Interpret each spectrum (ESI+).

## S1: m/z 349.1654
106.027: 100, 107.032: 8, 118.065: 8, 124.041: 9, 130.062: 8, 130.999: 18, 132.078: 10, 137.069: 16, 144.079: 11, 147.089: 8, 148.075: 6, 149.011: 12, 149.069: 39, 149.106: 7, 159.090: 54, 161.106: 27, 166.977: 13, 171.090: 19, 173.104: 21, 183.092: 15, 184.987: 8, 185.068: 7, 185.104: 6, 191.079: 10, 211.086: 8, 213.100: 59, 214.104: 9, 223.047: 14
Low-mass fragments fit 161.106 C10H13N2+, 144.079 C10H10N+. Formula: undetermined. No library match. Retention 3.0 min.

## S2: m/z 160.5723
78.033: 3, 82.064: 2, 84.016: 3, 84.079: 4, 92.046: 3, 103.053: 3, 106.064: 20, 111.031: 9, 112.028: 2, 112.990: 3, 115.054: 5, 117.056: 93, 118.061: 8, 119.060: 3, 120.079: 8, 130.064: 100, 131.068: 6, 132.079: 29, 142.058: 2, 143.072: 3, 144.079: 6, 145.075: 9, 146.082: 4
Formula: undetermined. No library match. Retention 3.1 min.

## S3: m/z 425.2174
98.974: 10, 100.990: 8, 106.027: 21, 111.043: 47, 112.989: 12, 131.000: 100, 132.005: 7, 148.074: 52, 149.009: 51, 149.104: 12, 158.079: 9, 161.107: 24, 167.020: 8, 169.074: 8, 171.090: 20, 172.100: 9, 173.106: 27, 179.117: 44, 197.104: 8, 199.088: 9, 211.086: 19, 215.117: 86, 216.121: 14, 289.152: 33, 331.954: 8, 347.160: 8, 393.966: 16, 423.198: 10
Low-mass fragments fit 173.106 C11H13N2+, 158.079 C7H12NO3+. Formula: undetermined. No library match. Retention 3.0 min.

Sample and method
Organism or sample type: Mus musculus
Mass spectrometer: maXis
Study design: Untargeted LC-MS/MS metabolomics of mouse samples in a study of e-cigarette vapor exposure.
Extract: methanol
Method: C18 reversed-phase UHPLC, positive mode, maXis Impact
Study: SEED - - E-cig
